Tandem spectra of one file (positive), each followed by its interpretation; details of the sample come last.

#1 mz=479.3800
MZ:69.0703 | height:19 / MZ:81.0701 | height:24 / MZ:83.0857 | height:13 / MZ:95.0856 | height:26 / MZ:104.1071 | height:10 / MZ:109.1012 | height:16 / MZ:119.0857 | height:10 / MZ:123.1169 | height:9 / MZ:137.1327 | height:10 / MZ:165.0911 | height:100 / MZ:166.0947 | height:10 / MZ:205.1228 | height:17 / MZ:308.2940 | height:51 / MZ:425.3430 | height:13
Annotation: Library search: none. No confident formula. Fragments with one fitting formula: 137.1327 C10H17+, 123.1169 C9H15+, 119.0857 C9H11+, 109.1012 C8H13+, 104.1071 C5H14NO+, 95.0856 C7H11+, 83.0857 C6H11+, 81.0701 C6H9+, 69.0703 C5H9+. Observed at 5.3 min.

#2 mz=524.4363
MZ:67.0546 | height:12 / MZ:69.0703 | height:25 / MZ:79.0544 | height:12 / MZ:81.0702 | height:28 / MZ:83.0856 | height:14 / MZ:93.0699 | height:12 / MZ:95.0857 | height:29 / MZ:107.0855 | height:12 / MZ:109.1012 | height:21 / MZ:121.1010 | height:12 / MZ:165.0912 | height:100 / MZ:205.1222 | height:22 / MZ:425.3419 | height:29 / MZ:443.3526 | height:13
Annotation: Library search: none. No confident formula. Fragments with one fitting formula: 121.1010 C9H13+, 109.1012 C8H13+, 107.0855 C8H11+, 95.0857 C7H11+, 93.0699 C7H9+, 83.0856 C6H11+, 81.0702 C6H9+, 79.0544 C6H7+, 69.0703 C5H9+, 67.0546 C5H7+. Observed at 5.3 min.

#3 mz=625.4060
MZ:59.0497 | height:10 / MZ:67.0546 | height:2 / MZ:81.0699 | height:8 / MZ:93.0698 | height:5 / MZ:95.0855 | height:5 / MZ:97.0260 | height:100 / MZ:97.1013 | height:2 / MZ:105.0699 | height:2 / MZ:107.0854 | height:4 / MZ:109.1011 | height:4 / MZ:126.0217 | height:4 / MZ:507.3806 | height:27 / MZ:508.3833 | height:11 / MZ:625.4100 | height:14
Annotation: C36H58NaO7+; most likely C36H58O7 as [M+Na]+. No structure assigned. Estimated probability 0.77. Observed at 5.3 min.
Fragment ions: 625.4100 C36H58NaO7+ (precursor); 109.1011 C8H13+; 97.0260 C3H6NaO2+; 95.0855 C7H11+; 93.0698 C7H9+; 81.0699 C6H9+; 59.0497 C3H7O+

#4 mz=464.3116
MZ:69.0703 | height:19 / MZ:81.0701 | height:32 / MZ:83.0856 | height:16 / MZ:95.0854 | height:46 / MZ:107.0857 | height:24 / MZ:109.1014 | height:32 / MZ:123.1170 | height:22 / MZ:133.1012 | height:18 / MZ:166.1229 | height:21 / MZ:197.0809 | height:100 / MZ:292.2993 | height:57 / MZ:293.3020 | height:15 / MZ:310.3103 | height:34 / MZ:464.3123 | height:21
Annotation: Tentative composition C23H47NO6P+. A better scan would help confirm this. Estimated probability 0.87. Observed at 5.3 min.
Fragment ions: 464.3123 C23H47NO6P+ (precursor); 310.3103 C20H40NO+ (loss of C3H7O5P); 292.2993 C20H38N+ (loss of C3H9O6P); 166.1229 C10H16NO+; 133.1012 C10H13+; 123.1170 C9H15+; 109.1014 C8H13+; 107.0857 C8H11+; 95.0854 C7H11+; 83.0856 C6H11+; 81.0701 C6H9+; 69.0703 C5H9+

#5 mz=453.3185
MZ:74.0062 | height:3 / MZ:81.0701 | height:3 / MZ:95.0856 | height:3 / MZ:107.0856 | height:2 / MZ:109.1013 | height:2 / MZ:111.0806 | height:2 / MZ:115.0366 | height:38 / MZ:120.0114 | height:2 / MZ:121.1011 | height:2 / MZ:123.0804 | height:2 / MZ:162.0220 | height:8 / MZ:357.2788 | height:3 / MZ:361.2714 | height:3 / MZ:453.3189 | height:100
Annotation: Tentative composition C24H46NaO6+. Estimated probability 0.54. Observed at 5.3 min.
Fragment ions: 453.3189 C24H46NaO6+ (precursor); 123.0804 C8H11O+; 121.1011 C9H13+; 115.0366 C3H8NaO3+; 111.0806 C7H11O+; 109.1013 C8H13+; 107.0856 C8H11+; 95.0856 C7H11+; 81.0701 C6H9+

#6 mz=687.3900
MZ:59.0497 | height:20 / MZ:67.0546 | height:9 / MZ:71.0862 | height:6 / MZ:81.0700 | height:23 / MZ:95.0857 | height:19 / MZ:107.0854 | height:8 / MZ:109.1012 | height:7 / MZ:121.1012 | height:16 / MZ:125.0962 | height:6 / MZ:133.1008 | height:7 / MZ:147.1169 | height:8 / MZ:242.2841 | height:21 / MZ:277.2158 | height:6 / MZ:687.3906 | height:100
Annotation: C33H60NaO13+; most likely C33H60O13 as [M+Na]+. No structure assigned. This ion alone may not settle the call. Estimated probability 0.84. Observed at 5.3 min.
Fragment ions: 687.3906 C33H60NaO13+ (precursor); 147.1169 C11H15+; 133.1008 C10H13+; 125.0962 C8H13O+; 121.1012 C9H13+; 109.1012 C8H13+; 107.0854 C8H11+; 95.0857 C7H11+; 81.0700 C6H9+; 71.0862 C5H11+; 67.0546 C5H7+; 59.0497 C3H7O+

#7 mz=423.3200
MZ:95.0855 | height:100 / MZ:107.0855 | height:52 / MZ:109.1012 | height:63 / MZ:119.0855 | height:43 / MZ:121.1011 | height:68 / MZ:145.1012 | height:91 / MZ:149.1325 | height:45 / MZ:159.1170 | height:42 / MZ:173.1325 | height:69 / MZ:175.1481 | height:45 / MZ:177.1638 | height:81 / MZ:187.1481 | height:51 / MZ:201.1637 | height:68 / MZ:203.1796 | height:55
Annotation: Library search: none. Tentative formulas, best first: C24H43N2O4+ (score 0.33, explains 100%). Fragments with one fitting formula: 173.1325 C13H17+, 159.1170 C12H15+, 149.1325 C11H17+, 145.1012 C11H13+, 121.1011 C9H13+, 119.0855 C9H11+, 109.1012 C8H13+, 107.0855 C8H11+, 95.0855 C7H11+. Observed at 5.3 min.

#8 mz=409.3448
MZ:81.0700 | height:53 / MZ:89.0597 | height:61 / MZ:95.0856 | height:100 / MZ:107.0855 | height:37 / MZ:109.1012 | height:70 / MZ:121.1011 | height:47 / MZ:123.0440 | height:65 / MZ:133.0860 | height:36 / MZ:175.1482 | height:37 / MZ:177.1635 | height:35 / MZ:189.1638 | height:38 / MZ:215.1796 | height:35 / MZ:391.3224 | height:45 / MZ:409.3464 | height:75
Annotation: Tentative composition C29H45O+. Estimated probability 0.66. Observed at 5.3 min.
Fragment ions: 409.3464 C29H45O+ (precursor); 215.1796 C16H23+ (loss of C13H22O); 189.1638 C14H21+; 177.1635 C13H21+; 175.1482 C13H19+; 121.1011 C9H13+; 109.1012 C8H13+; 107.0855 C8H11+; 95.0856 C7H11+; 81.0700 C6H9+

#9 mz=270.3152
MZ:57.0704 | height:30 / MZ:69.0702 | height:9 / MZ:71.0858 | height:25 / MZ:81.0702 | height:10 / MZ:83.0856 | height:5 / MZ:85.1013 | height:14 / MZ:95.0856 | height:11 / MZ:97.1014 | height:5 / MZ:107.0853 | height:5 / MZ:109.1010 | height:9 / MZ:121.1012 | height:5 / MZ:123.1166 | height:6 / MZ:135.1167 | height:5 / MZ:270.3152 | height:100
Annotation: Composition C18H40N+; not identified further. A better scan would help confirm this. Estimated probability 0.94. Observed at 5.3 min.
Structure candidates for C18H36 [M+NH4]+, most likely first: 15-methylheptadec-1-ene, C=CCCCCCCCCCCCCC(C)CC, p=0.10; other, p=0.90
Fragment ions: 270.3152 C18H40N+ (precursor); 97.1014 C7H13+ (loss of C11H27N); 85.1013 C6H13+ (loss of C12H27N); 83.0856 C6H11+ (loss of C12H29N); 71.0858 C5H11+ (loss of C13H29N); 69.0702 C5H9+; 57.0704 C4H9+

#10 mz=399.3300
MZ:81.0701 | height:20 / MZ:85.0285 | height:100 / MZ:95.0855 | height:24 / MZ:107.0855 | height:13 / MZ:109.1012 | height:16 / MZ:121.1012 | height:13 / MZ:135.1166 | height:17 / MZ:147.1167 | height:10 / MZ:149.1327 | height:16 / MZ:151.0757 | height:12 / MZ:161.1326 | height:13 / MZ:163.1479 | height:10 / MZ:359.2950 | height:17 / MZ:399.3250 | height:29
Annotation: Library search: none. No confident formula. Fragments with one fitting formula: 163.1479 C12H19+, 161.1326 C12H17+, 149.1327 C11H17+, 147.1167 C11H15+, 135.1166 C10H15+, 121.1012 C9H13+, 109.1012 C8H13+, 107.0855 C8H11+, 95.0855 C7H11+, 85.0285 C4H5O2+, 81.0701 C6H9+. Observed at 5.3 min.

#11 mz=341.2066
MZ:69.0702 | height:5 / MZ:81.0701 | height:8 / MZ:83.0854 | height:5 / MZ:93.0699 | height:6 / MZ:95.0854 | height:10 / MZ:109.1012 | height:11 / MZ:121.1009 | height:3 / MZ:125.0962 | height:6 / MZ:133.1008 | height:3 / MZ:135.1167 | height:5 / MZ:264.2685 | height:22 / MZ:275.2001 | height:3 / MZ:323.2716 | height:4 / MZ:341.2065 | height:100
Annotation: Tentative composition C20H30NaO3+. This spectrum alone may not be enough to confirm it. Estimated probability 0.58. Observed at 5.4 min.
Fragment ions: 341.2065 C20H30NaO3+ (precursor); 135.1167 C10H15+; 133.1008 C10H13+; 125.0962 C8H13O+; 121.1009 C9H13+; 109.1012 C8H13+; 95.0854 C7H11+; 93.0699 C7H9+; 83.0854 C6H11+; 81.0701 C6H9+; 69.0702 C5H9+

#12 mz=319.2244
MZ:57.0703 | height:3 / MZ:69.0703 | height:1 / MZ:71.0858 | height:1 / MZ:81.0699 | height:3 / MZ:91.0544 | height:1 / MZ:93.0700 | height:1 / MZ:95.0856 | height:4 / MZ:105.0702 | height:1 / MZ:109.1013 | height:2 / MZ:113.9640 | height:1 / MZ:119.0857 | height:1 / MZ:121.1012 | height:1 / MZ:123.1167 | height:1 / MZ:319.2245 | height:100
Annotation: Tentative composition C20H31O3+. A better scan would help confirm this. Estimated probability 0.78. Observed at 5.4 min.
Fragment ions: 319.2245 C20H31O3+ (precursor); 123.1167 C9H15+ (loss of C11H16O3); 121.1012 C9H13+ (loss of C11H18O3); 119.0857 C9H11+; 109.1013 C8H13+; 105.0702 C8H9+; 95.0856 C7H11+; 93.0700 C7H9+; 91.0544 C7H7+; 81.0699 C6H9+; 71.0858 C5H11+; 69.0703 C5H9+; 57.0703 C4H9+

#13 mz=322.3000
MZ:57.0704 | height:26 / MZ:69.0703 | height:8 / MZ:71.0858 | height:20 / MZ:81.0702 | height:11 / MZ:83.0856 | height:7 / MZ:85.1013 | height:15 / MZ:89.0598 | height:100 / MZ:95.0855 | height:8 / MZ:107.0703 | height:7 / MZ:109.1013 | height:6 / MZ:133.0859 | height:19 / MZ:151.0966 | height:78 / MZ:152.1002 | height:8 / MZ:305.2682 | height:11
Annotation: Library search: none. No confident formula. Fragments with one fitting formula: 109.1013 C8H13+, 107.0703 C4H11O3+, 95.0855 C7H11+, 89.0598 C4H9O2+, 85.1013 C6H13+, 83.0856 C6H11+, 81.0702 C6H9+, 71.0858 C5H11+, 69.0703 C5H9+, 57.0704 C4H9+. Observed at 5.4 min.

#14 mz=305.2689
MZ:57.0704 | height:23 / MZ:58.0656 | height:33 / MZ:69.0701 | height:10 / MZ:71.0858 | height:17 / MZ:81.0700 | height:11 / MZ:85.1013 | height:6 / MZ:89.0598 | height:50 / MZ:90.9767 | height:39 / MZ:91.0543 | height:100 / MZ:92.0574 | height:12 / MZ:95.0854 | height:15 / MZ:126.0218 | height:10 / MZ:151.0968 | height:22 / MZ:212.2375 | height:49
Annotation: Tentatively 2-[2-(2-undecoxyethoxy)ethoxy]ethanol, CCCCCCCCCCCOCCOCCOCCO or a related isomer (C17H36O4, [M+H]+). Estimated probability 0.62. Observed at 5.4 min.
Structure candidates for C17H36O4 [M+H]+, most likely first: 2-[2-(2-undecoxyethoxy)ethoxy]ethanol, CCCCCCCCCCCOCCOCCOCCO, p=0.62; other, p=0.38
Fragment ions: 151.0968 C6H15O4+ (loss of C11H22); 95.0854 C7H11+; 91.0543 C7H7+; 85.1013 C6H13+; 81.0700 C6H9+; 71.0858 C5H11+; 69.0701 C5H9+; 57.0704 C4H9+

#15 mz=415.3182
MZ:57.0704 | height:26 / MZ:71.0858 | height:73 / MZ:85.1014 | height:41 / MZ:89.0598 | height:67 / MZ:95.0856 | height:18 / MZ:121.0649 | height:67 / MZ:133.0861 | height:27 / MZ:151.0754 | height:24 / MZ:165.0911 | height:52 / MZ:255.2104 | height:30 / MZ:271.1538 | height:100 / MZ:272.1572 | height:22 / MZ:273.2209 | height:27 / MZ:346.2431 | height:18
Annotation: C27H43O3+; most likely C27H42O3 as [M+H]+. No structure assigned. A better scan would help confirm this. Estimated probability 0.72. Observed at 5.4 min.
Fragment ions: 273.2209 C19H29O+ (loss of C8H14O2); 255.2104 C19H27+ (loss of C8H16O3); 165.0911 C10H13O2+; 151.0754 C9H11O2+; 121.0649 C8H9O+; 95.0856 C7H11+; 85.1014 C6H13+; 71.0858 C5H11+; 57.0704 C4H9+

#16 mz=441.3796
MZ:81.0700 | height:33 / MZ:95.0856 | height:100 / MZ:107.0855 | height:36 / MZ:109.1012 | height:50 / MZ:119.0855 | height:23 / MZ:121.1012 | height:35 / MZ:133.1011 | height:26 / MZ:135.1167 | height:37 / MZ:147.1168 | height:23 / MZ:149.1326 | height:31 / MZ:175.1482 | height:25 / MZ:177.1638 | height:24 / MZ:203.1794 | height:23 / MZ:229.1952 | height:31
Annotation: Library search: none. No confident formula. Fragments with one fitting formula: 149.1326 C11H17+, 147.1168 C11H15+, 135.1167 C10H15+, 133.1011 C10H13+, 121.1012 C9H13+, 119.0855 C9H11+, 109.1012 C8H13+, 107.0855 C8H11+, 95.0856 C7H11+, 81.0700 C6H9+. Observed at 5.4 min.

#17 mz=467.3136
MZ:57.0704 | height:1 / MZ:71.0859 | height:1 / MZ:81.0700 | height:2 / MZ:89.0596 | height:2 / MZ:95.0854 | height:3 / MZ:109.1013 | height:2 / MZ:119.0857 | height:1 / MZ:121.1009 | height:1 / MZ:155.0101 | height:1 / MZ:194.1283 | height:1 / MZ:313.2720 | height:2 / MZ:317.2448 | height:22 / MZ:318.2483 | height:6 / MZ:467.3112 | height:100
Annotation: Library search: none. No confident formula. Fragments with one fitting formula: 119.0857 C9H11+, 109.1013 C8H13+, 95.0854 C7H11+, 89.0596 C4H9O2+, 81.0700 C6H9+, 71.0859 C5H11+. Observed at 5.4 min.

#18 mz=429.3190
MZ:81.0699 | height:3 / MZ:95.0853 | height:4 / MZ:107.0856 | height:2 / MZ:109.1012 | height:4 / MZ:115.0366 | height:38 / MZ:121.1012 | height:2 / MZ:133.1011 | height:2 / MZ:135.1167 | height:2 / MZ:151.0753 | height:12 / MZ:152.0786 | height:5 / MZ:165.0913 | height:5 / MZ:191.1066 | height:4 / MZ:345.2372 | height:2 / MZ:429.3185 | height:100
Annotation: C22H46NaO6+; most likely C22H46O6 as [M+Na]+. No structure assigned. A better scan would help confirm this. Estimated probability 0.72. Observed at 5.4 min.
Fragment ions: 429.3185 C22H46NaO6+ (precursor); 165.0913 C10H13O2+; 151.0753 C9H11O2+; 135.1167 C10H15+; 133.1011 C10H13+; 121.1012 C9H13+; 115.0366 C3H8NaO3+; 109.1012 C8H13+; 107.0856 C8H11+; 95.0853 C7H11+; 81.0699 C6H9+

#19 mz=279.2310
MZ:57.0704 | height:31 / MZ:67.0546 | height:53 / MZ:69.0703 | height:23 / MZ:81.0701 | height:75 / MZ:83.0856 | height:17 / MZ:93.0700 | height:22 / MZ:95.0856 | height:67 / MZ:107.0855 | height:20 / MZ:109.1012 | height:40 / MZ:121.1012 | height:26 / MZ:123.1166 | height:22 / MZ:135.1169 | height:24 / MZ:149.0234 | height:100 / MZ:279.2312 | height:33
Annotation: Composition C18H31O2+; not identified further. Likely class: Fatty Acyls. Estimated probability 1.00. Observed at 5.4 min.
Fragment ions: 279.2312 C18H31O2+ (precursor); 135.1169 C10H15+ (loss of C8H16O2); 123.1166 C9H15+ (loss of C9H16O2); 121.1012 C9H13+ (loss of C9H18O2); 109.1012 C8H13+ (loss of C10H18O2); 107.0855 C8H11+ (loss of C10H20O2); 95.0856 C7H11+ (loss of C11H20O2); 93.0700 C7H9+ (loss of C11H22O2); 83.0856 C6H11+ (loss of C12H20O2); 81.0701 C6H9+ (loss of C12H22O2); 69.0703 C5H9+; 67.0546 C5H7+; 57.0704 C4H9+

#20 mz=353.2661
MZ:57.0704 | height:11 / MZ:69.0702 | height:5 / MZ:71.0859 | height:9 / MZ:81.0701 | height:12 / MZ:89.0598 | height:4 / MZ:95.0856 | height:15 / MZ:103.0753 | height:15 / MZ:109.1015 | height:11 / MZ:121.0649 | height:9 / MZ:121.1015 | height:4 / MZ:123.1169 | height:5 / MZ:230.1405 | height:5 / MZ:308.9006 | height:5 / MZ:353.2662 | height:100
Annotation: Tentative composition C21H37O4+. A better scan would help confirm this. Estimated probability 0.75. Observed at 5.4 min.
Fragment ions: 353.2662 C21H37O4+ (precursor); 123.1169 C9H15+; 121.1015 C9H13+; 121.0649 C8H9O+; 109.1015 C8H13+; 103.0753 C5H11O2+; 95.0856 C7H11+; 81.0701 C6H9+; 71.0859 C5H11+; 69.0702 C5H9+; 57.0704 C4H9+

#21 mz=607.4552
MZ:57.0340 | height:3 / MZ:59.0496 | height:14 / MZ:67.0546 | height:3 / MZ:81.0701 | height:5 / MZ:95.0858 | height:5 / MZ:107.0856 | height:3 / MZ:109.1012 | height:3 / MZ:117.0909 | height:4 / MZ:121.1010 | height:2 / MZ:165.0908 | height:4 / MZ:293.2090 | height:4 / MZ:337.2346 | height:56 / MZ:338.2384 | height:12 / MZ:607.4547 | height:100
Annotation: Tentative composition C34H64NaO7+. Observed at 5.4 min.
Fragment ions: 607.4547 C34H64NaO7+ (precursor); 337.2346 C18H34NaO4+; 293.2090 C16H30NaO3+; 165.0908 C10H13O2+; 121.1010 C9H13+; 117.0909 C6H13O2+; 109.1012 C8H13+; 107.0856 C8H11+; 95.0858 C7H11+; 81.0701 C6H9+; 67.0546 C5H7+; 59.0496 C3H7O+; 57.0340 C3H5O+

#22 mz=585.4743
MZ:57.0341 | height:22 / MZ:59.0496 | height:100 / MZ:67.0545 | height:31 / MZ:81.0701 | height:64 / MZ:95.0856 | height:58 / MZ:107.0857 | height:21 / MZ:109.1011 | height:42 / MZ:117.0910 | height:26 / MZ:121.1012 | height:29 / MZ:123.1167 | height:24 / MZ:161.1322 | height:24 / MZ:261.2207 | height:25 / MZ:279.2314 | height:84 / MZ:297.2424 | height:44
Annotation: Tentative composition C34H65O7+. Observed at 5.4 min.
Fragment ions: 297.2424 C18H33O3+; 279.2314 C18H31O2+; 261.2207 C18H29O+; 161.1322 C12H17+; 123.1167 C9H15+; 121.1012 C9H13+; 117.0910 C6H13O2+; 109.1011 C8H13+; 107.0857 C8H11+; 95.0856 C7H11+; 81.0701 C6H9+; 67.0545 C5H7+; 59.0496 C3H7O+; 57.0341 C3H5O+

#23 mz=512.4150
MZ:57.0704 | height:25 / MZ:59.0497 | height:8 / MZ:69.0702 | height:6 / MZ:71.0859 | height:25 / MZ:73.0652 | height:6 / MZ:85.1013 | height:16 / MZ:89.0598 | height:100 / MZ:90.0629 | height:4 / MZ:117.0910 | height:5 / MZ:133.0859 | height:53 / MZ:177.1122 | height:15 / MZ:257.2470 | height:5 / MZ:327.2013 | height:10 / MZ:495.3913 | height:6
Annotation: Tentatively Dodecylheptaglycol, CCCCCCCCCCCCOCCOCCOCCOCCOCCOCCOCCO or a related isomer (C26H54O8, [M+NH4]+). Estimated probability 0.53. Observed at 5.5 min.
Structure candidates for C26H54O8 [M+NH4]+, most likely first: Dodecylheptaglycol, CCCCCCCCCCCCOCCOCCOCCOCCOCCOCCOCCO, p=0.53; other, p=0.47
Fragment ions: 495.3913 C26H55O8+ (loss of NH3); 327.2013 C14H31O8+ (loss of C12H27N); 257.2470 C16H33O2+; 177.1122 C8H17O4+; 133.0859 C6H13O3+; 117.0910 C6H13O2+; 89.0598 C4H9O2+; 85.1013 C6H13+; 73.0652 C4H9O+; 71.0859 C5H11+; 69.0702 C5H9+; 59.0497 C3H7O+; 57.0704 C4H9+

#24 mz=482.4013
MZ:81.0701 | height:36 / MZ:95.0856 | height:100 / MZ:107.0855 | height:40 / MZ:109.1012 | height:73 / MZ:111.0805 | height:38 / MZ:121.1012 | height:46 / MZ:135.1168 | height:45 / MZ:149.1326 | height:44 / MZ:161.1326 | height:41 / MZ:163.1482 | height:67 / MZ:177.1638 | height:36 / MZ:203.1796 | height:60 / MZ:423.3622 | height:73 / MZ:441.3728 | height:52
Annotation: Composition C25H56NO7+; not identified further. A better scan would help confirm this. Estimated probability 0.91. Observed at 5.5 min.
Fragment ions: 203.1796 C15H23+; 177.1638 C13H21+; 163.1482 C12H19+; 161.1326 C12H17+; 149.1326 C11H17+; 135.1168 C10H15+; 121.1012 C9H13+; 111.0805 C7H11O+; 109.1012 C8H13+; 107.0855 C8H11+; 95.0856 C7H11+; 81.0701 C6H9+

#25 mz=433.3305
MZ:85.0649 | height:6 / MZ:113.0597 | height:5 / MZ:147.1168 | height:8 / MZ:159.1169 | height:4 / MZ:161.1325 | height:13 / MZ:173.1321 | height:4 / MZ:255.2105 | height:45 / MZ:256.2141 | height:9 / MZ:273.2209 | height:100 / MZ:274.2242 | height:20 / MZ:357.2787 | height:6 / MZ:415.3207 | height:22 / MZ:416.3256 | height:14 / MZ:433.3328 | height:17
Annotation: Tentatively Barbourgenin, CC1C2C(CC3C4CCC5CC(O)CCC5(C)C4CCC32C)OC12CCC(CO)CO2 or a related isomer (C27H44O4, [M+H]+). Estimated probability 0.50. Observed at 5.5 min.
Fragment ions: 433.3328 C27H45O4+ (precursor); 415.3207 C27H43O3+ (loss of H2O); 357.2787 C24H37O2+ (loss of C3H8O2); 273.2209 C19H29O+ (loss of C8H16O3); 255.2105 C19H27+ (loss of C8H18O4); 161.1325 C12H17+; 159.1169 C12H15+; 147.1168 C11H15+; 113.0597 C6H9O2+; 85.0649 C5H9O+

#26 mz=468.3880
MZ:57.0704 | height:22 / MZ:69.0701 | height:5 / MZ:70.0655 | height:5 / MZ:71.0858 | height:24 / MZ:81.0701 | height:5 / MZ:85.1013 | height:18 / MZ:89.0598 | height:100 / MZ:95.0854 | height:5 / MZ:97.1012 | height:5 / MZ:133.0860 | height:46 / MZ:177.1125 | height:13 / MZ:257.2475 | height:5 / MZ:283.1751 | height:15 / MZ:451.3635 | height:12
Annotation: Tentatively Hexaethylene glycol monododecyl ether, CCCCCCCCCCCCOCCOCCOCCOCCOCCOCCO or a related isomer (C24H50O7, [M+NH4]+). Likely class: Organooxygen compounds. Estimated probability 0.56. Observed at 5.5 min.
Structure candidates for C24H50O7 [M+NH4]+, most likely first: Hexaethylene glycol monododecyl ether, CCCCCCCCCCCCOCCOCCOCCOCCOCCOCCO, p=0.56; other, p=0.44
Fragment ions: 451.3635 C24H51O7+ (loss of NH3); 283.1751 C12H27O7+ (loss of C12H27N); 257.2475 C16H33O2+; 97.1012 C7H13+; 95.0854 C7H11+; 85.1013 C6H13+; 81.0701 C6H9+; 71.0858 C5H11+; 69.0701 C5H9+; 57.0704 C4H9+

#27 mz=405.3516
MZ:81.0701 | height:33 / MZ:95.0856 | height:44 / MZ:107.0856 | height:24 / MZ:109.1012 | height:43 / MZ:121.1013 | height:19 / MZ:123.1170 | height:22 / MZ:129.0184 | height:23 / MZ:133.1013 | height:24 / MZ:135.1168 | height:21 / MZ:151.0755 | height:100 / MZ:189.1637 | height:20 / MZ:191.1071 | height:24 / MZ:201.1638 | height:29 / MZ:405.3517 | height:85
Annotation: Composition C30H45+; not identified further. A better scan would help confirm this. Estimated probability 0.96. Observed at 5.5 min.
Structure candidates for C30H48O2 [M+H-2H2O]+, most likely first: Ganodermadiol, CC(=CCCC(C)C1CCC2(C)C3=CCC4C(C)(CCC(O)C4(C)C)C3=CCC12C)CO, p=0.10; other, p=0.90
Fragment ions: 405.3517 C30H45+ (precursor); 201.1638 C15H21+; 189.1637 C14H21+; 135.1168 C10H15+; 133.1013 C10H13+; 123.1170 C9H15+; 121.1013 C9H13+; 109.1012 C8H13+; 107.0856 C8H11+; 95.0856 C7H11+; 81.0701 C6H9+

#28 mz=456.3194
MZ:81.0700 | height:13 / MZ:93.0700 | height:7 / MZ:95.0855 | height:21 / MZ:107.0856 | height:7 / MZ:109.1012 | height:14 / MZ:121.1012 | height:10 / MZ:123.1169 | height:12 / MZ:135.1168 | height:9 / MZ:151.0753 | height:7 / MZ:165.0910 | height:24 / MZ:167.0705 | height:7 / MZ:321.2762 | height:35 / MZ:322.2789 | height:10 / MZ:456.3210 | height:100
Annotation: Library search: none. No confident formula. Fragments with one fitting formula: 135.1168 C10H15+, 123.1169 C9H15+, 121.1012 C9H13+, 109.1012 C8H13+, 107.0856 C8H11+, 95.0855 C7H11+, 93.0700 C7H9+, 81.0700 C6H9+. Observed at 5.5 min.

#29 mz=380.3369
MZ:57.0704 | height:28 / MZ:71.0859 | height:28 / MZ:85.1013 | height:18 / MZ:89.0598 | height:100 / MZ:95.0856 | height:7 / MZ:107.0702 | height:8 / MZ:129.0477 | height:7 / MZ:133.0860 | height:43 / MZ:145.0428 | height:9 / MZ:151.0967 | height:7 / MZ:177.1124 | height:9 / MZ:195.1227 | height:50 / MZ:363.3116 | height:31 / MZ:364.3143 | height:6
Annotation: Likely 3,6,9,12-Tetraoxatetracosan-1-ol, CCCCCCCCCCCCOCCOCCOCCOCCO or a close isomer (C20H42O5, [M+NH4]+). Estimated probability 0.79. Observed at 5.5 min.
Structure candidates for C20H42O5 [M+NH4]+, most likely first: 3,6,9,12-Tetraoxatetracosan-1-ol, CCCCCCCCCCCCOCCOCCOCCOCCO, p=0.79; 2-[2-[2-[2-(3-methylundecoxy)ethoxy]ethoxy]ethoxy]ethanol, CCCCCCCCC(C)CCOCCOCCOCCOCCO, p=0.06; other, p=0.15
Fragment ions: 363.3116 C20H43O5+ (loss of NH3); 195.1227 C8H19O5+ (loss of C12H27N); 151.0967 C6H15O4+; 107.0702 C4H11O3+; 95.0856 C7H11+; 85.1013 C6H13+; 71.0859 C5H11+; 57.0704 C4H9+

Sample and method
Species: Mus musculus
Mass spectrometer: Q Exactive
Study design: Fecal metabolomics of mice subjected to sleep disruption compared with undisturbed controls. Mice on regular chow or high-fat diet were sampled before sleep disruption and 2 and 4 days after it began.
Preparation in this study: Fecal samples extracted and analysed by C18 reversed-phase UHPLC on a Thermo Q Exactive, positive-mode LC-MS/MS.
Sample: material: feces; time: day 2 of sleep disruption; treatment: control (no sleep disruption); medium: regular chow diet; latitude and longitude as deposited: 42.06 N, 87.67 W; method: C18 RP UHPLC, Q Exactive, positive mode; strain: C57BL/6N
Title: ONR MouseStudy
Accession: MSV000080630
